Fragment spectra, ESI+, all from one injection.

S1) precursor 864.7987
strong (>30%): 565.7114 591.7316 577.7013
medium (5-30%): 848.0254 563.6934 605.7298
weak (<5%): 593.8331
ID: Ion formula probably C54H106NO6+. Eluted at 4298 s.

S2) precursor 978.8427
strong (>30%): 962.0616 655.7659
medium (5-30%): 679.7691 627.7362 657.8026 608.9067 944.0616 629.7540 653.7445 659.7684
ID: Ion formula probably C63H112NO6+. A better scan would help confirm this. Eluted at 4299 s.

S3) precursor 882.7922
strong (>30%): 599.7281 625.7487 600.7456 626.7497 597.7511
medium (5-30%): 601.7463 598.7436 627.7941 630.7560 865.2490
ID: Ion formula probably C57H104NO5+. A better scan would help confirm this. Eluted at 4299 s.

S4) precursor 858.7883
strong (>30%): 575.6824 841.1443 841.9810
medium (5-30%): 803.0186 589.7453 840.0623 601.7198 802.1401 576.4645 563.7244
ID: Ion formula probably C55H104NO5+. Eluted at 4301 s.

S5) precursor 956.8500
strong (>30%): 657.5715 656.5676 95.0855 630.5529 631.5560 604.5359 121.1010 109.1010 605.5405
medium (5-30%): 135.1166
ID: Ion formula probably C61H112NO6+. What was isolated is the M+2 isotope of that ion. Confidence 0.67. Eluted at 4301 s.

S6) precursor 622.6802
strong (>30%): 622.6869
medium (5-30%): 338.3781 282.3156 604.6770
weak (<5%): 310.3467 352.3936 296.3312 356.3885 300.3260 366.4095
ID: Likely formula C42H87NO ([M+H]+, ion C42H88NO+). Confidence 0.80. Eluted at 4301 s.
Peak assignments: m/z 622.6869 C42H88NO+ precursor | m/z 604.6770 C42H86N+ (loss of H2O) | m/z 366.4095 C25H52N+ | m/z 356.3885 C23H50NO+ | m/z 352.3936 C24H50N+ | m/z 338.3781 C23H48N+ | m/z 310.3467 C21H44N+ | m/z 300.3260 C19H42NO+ | m/z 296.3312 C20H42N+ | m/z 282.3156 C19H40N+

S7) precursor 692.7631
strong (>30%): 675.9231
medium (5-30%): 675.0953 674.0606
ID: Likely inorganic or metal-containing ion. A better scan would help confirm this. Confidence 0.68. Eluted at 4302 s.

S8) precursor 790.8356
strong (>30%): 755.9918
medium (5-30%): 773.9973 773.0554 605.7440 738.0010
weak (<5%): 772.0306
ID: Ion formula probably C53H108NO2+. A better scan would help confirm this. Some main peaks are unassigned, so the spectrum may be mixed. Eluted at 4302 s.

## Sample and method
Source: Homo sapiens
MS platform: LTQ Orbitrap Velos
Preparation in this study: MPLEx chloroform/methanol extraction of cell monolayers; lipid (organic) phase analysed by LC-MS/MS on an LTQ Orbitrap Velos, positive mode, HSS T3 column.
Treatment: icMERS-CoV infection
Method: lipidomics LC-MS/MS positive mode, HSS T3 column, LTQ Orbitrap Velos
Time: 48 h
Material: primary human airway epithelial cells
Dataset: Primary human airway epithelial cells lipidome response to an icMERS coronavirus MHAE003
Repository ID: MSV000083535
